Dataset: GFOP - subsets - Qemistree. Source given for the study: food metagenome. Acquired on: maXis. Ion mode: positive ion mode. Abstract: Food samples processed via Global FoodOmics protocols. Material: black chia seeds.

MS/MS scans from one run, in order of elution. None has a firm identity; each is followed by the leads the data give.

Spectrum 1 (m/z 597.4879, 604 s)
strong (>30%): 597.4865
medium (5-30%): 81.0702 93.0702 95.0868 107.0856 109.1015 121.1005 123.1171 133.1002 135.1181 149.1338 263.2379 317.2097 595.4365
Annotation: Small ions: 123.1171 C9H15+, 109.1015 C8H13+, 107.0856 C8H11+, 93.0702 C7H9+, 81.0702 C6H9+.

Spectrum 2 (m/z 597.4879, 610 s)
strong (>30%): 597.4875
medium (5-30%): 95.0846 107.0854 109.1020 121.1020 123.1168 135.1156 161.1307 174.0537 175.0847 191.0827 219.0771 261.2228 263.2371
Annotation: Ion formula C39H65O4+; adduct and structure open. This scan alone may not settle the call.

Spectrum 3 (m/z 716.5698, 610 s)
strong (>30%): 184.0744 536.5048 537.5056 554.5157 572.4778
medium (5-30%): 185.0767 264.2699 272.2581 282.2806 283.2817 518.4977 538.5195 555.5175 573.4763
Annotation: Mass differences fit C6H10O5 to 554.5157, C6H12O6 to 536.5048.

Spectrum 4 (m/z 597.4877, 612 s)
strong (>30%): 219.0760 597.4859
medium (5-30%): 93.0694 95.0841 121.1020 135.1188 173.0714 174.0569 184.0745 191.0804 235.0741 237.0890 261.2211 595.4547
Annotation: Ion formula C39H65O4+; adduct and structure open. This scan alone may not settle the call.

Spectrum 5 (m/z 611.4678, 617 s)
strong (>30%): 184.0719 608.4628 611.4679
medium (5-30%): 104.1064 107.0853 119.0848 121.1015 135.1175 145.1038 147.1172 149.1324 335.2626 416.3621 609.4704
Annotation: Small ions: 149.1324 C11H17+, 147.1172 C11H15+, 135.1175 C10H15+, 121.1015 C9H13+, 107.0853 C8H11+.

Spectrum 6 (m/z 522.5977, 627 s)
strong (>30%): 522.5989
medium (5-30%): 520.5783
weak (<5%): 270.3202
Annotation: Ion formula probably C36H76N+. This scan alone may not settle the call.

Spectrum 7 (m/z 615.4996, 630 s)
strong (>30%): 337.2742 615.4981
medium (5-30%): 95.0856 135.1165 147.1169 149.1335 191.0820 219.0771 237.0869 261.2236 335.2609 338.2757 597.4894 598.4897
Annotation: Ion formula C39H67O5+; adduct and structure open. This scan alone may not settle the call.

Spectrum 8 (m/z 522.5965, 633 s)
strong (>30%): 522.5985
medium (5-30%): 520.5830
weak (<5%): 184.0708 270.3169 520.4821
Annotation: Ion formula probably C36H76N+.

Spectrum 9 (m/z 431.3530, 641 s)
strong (>30%): 151.0766 165.0912 [C10H13O2+] 167.0707 [C9H11O3+]
medium (5-30%): 137.0594 [C8H9O2+] 165.0556 [C9H9O3+] 177.0925 179.0710 [C10H11O3+] 179.1083 189.0919 [C12H13O2+] 191.1071 [C12H15O2+] 193.0866 [C11H13O3+] 203.1092 207.1028 431.3506 [C28H47O3+ (precursor)]
Annotation: Ion C28H47O3+, likely [M+H]+ of C28H46O3; structure open.
Possible structures for C28H46O3 [M+H]+ (probability): CC1=C(C)C2=C(CCC(C)(CCCC(C)CCCC(C)CCCC(C)C)O2)C(=O)C1=O: 0.11 | CC(=CCC1=C(O)C(C)=C(C)C(=O)C1=O)CCCC(C)CCCC(C)CCCC(C)C: 0.06 | Cc1c(O)cc2c(c1C)OC(C)(CCCC(C)CCCC(C)CCCC(C)C)CC2=O: 0.05 | Cc1c(O)cc2c(c1C=O)OC(C)(CCCC(C)CCCC(C)CCCC(C)C)CC2: 0.03 | not listed: 0.75

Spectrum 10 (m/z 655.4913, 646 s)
strong (>30%): 655.4908 [C39H68NaO6+ (precursor)]
medium (5-30%): 319.2245 [C18H32NaO3+] 320.2263 375.2512 [C21H36NaO4+]
weak (<5%): 337.2727 [C19H38NaO3+] 338.2734 376.2583 653.3698 653.4271
Annotation: Ion C39H68NaO6+, likely [M+Na]+ of C39H68O6; structure open.

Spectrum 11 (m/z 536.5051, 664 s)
strong (>30%): 262.2532 [C18H32N+]
medium (5-30%): 250.2536 [C17H32N+] 263.2570 280.2646 [C18H34NO+]
weak (<5%): 256.2646 281.2667 518.4933
Annotation: Tentatively the lipid Cer 34:2;O2 (C34H65NO3, [M+H]+).

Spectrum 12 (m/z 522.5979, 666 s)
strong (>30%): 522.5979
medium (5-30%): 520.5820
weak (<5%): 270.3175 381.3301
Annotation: Ion formula C36H76N+; adduct and structure open.

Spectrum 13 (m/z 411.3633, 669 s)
strong (>30%): 83.0858 [C6H11+] 97.0647 [C6H9O+] 109.0652 [C7H9O+] 411.3614 [C29H47O+ (precursor)]
medium (5-30%): 69.0688 97.1021 [C7H13+] 110.0674 123.0796 156.1404 158.1545 186.1880 271.2070 408.4198 409.4227
Annotation: Ion C29H47O+, likely [M+H]+ of C29H46O; structure open. Likely class: Steroids and steroid derivatives.
Possible structures for C29H46O [M+H]+ (probability): Stigmasta-4,22-dien-3-one, CCC(C=CC(C)C1CCC2C3CCC4=CC(=O)CCC4(C)C3CCC12C)C(C)C: 0.51 | C=C(CCC(C)C1CCC2C3CCC4=CC(=O)CCC4(C)C3CCC12C)C(C)CC: 0.04 | C=C(CCC(C)C1CCC2C3CCC4=CC(=O)CCC4(C)C3CCC12C)C(C)(C)C: 0.03 | not listed: 0.42

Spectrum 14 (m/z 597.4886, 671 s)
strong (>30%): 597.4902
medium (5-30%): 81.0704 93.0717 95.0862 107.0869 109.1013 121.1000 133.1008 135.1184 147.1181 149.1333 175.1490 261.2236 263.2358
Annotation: Ion formula C39H65O4+; adduct and structure open. This scan alone may not settle the call.

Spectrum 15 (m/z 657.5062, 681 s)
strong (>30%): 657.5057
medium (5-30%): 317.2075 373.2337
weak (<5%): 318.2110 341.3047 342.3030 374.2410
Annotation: Ion formula C39H70NaO6+; adduct and structure open. This scan alone may not settle the call.

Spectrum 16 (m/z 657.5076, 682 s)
strong (>30%): 657.5068 [C39H70NaO6+ (precursor)]
medium (5-30%): 317.2116 [C20H29O3+] 373.2357 [C21H34NaO4+]
weak (<5%): 95.0854 [C7H11+] 318.2141 341.3066 [C21H41O3+] 374.2413
Annotation: Ion C39H70NaO6+, likely [M+Na]+ of C39H70O6; structure open. Likely class: Glycerolipids.

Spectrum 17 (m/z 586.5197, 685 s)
strong (>30%): 304.2622 306.2790 [C20H36NO+] 308.2953 [C20H38NO+] 326.3060 [C20H40NO2+]
medium (5-30%): 305.2623 307.2811 309.2979 322.2753 [C20H36NO2+] 324.2963 327.3049 [C24H39+] 558.0162 583.4925
weak (<5%): 95.0876 326.2306
Annotation: Ion C38H68NO3+, likely [M+H]+ of C38H67NO3; structure open. Likely class: Fatty Acyls. This scan alone may not settle the call.
Possible structures for C38H67NO3 [M+H]+ (probability): CCCCCC=CCC=CCCCCCCCC(=O)NCCOC(=O)CCCCCCCC=CCC=CCCCCC (in silico): 0.15 | CCCCCC=CCC=CCCCCCCCC(=O)N(CCO)C(=O)CCCCCCCC=CCC=CCCCCC: 0.04 | not listed: 0.81

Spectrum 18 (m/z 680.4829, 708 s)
strong (>30%): 495.2671 [C30H40O4P+] 551.3303 [C34H48O4P+] 552.3352 607.3924 [C38H56O4P+] 608.3972 663.4544 [C42H64O4P+] 664.4583
medium (5-30%): 439.2037 [C26H32O4P+] 440.2082 496.2713 553.3367 609.3967 665.4601
weak (<5%): 497.2747
Annotation: Likely Tris(2,4-di-tert-butylphenyl)phosphate, CC(C)(C)c1ccc(OP(=O)(Oc2ccc(C(C)(C)C)cc2C(C)(C)C)Oc2ccc(C(C)(C)C)cc2C(C)(C)C)c(C(C)(C)C)c1 (C42H63O4P, [M+NH4]+). Likely class: Organic phosphoric acids and derivatives.
Possible structures for C42H63O4P [M+NH4]+ (probability): Tris(2,4-di-tert-butylphenyl)phosphate, CC(C)(C)c1ccc(OP(=O)(Oc2ccc(C(C)(C)C)cc2C(C)(C)C)Oc2ccc(C(C)(C)C)cc2C(C)(C)C)c(C(C)(C)C)c1: 0.80 | not listed: 0.20

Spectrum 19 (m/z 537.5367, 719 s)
strong (>30%): 282.2803 [C18H36NO+]
medium (5-30%): 281.2962 [C18H37N2+] 283.2826 299.3067 [C18H39N2O+]
weak (<5%): 300.3090 537.5331 [C34H69N2O2+ (precursor)]
Annotation: [M+H]+ of C34H68N2O2; a weak lead is N-[2-(hexadecanoylamino)ethyl]hexadecanamide, CCCCCCCCCCCCCCCC(=O)NCCNC(=O)CCCCCCCCCCCCCCC or something close to it. Likely class: Fatty Acyls.
Possible structures for C34H68N2O2 [M+H]+ (probability): N-[2-(hexadecanoylamino)ethyl]hexadecanamide, CCCCCCCCCCCCCCCC(=O)NCCNC(=O)CCCCCCCCCCCCCCC: 0.68 | not listed: 0.32

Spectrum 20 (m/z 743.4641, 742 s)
strong (>30%): 148.9983 [C2H7NaO4P+] 599.5048 [C39H67O4+] 600.5075 617.4542 743.4644 [C41H69NaO8P+ (precursor)]
medium (5-30%): 121.1022 [C9H13+] 263.2410 465.2404 [C25H38O6P+] 595.4720 596.4774 601.5100 618.4558
weak (<5%): 93.0705 [C7H9+] 351.2098
Annotation: Ion C41H69NaO8P+, likely [M+Na]+ of C41H69O8P; structure open. Likely class: Glycerophospholipids.
Possible structures for C41H69O8P [M+Na]+ (probability): CCC=CCC=CCC=CCCCCCCCC(=O)OCC(COP(=O)(O)OCC)OC(=O)CCCCCCCC=CCC=CCC=CCC: 0.44 | CCC=CCC=CCC=CCCCCCCCCCC(=O)OC(COC(=O)CCCCCC=CCC=CCC=CCC)COP(=O)(O)OCC: 0.13 | not listed: 0.43

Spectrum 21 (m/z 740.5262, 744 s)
strong (>30%): 148.9973 599.5062 [C39H67O4+] 600.5091 617.4572 [C37H64NO4P+•]
medium (5-30%): 164.0093 263.2386 337.2763 574.4961 [C33H69NO4P+] 595.4714 596.4758 597.4775 601.5099 618.4594 737.4941
Annotation: Ion formula C41H75NO8P+; adduct and structure open. Likely class: Glycerophospholipids. This scan alone may not settle the call.

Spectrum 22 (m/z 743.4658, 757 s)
strong (>30%): 148.9973 [C2H7NaO4P+] 599.5044 [C39H67O4+] 600.5093 617.4571 743.4583 [C41H69NaO8P+ (precursor)]
medium (5-30%): 121.1018 [C9H13+] 263.2364 [C18H31O+] 337.2744 [C21H37O3+] 351.2134 [C18H32NaO5+] 465.2332 595.4724 596.4742 601.5167 618.4574
Annotation: Ion C41H69NaO8P+, likely [M+Na]+ of C41H69O8P; structure open. Likely class: Glycerophospholipids.
Possible structures for C41H69O8P [M+Na]+ (probability): CCC=CCC=CCC=CCCCCCCCC(=O)OCC(COP(=O)(O)OCC)OC(=O)CCCCCCCC=CCC=CCC=CCC: 0.44 | CCC=CCC=CCC=CCCCCCCCCCC(=O)OC(COC(=O)CCCCCC=CCC=CCC=CCC)COP(=O)(O)OCC: 0.13 | not listed: 0.43

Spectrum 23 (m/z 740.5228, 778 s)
strong (>30%): 599.5034 [C39H67O4+] 600.5075
medium (5-30%): 95.0867 148.9985 184.0723 306.2750 308.2935 595.4711 596.4766 597.4803 601.5081 617.4541 [C34H66O7P+] 618.4471 737.5042
Annotation: Ion formula C41H75NO8P+; adduct and structure open. Likely class: Glycerophospholipids. This scan alone may not settle the call.

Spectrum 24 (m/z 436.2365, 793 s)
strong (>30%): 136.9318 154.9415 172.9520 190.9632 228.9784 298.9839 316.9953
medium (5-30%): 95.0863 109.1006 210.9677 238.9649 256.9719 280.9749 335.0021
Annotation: Unknown.
